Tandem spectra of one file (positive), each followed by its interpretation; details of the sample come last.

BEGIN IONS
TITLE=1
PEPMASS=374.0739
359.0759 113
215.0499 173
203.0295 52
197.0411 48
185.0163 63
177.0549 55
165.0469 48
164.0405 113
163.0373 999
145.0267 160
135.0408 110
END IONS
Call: Formula candidates: C13H17N3O8P+, score 0.32. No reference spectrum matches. RT 2.1 min.

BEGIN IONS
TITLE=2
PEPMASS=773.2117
466.1034 44
465.1005 128 C21H21O12+
304.0510 160
303.0481 999 C15H11O7+
END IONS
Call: Tentatively CC1OC(OCC2OC(Oc3cc(O)c4c(=O)c(OC5OC(CO)C(O)C(O)C5O)c(-c5ccc(O)c(O)c5)oc4c3)C(O)C(O)C2O)C(O)C(O)C1O or a related isomer (C33H40O21, [M+H]+). (p = 0.53). RT 2.2 min.

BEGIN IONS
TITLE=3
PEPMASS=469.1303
469.1300 999 C19H26NaO12+ (precursor)
437.1018 20 C18H22NaO11+ loss of CH4O
337.0870 38 C14H18NaO8+
318.0818 26
317.0816 198
175.0340 22 C8H8NaO3+
END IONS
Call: [M+Na]+ of C19H26O12; probably Gaultherin, COC(=O)c1ccccc1OC1OC(COC2OCC(O)C(O)C2O)C(O)C(O)C1O or a near isomer. (p = 0.89). RT 2.4 min.
Candidates for C19H26O12 [M+Na]+, with the chance of each: Gaultherin, COC(=O)c1ccccc1OC1OC(COC2OCC(O)C(O)C2O)C(O)C(O)C1O, p=0.40; something else, p=0.60

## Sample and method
Organism: Solanum lycopersicum
Mass spectrometer: maXis
Method: maXis QTOF, C18, positive mode
Material: stem
Study: 3D Nightshade MaXis
Keywords: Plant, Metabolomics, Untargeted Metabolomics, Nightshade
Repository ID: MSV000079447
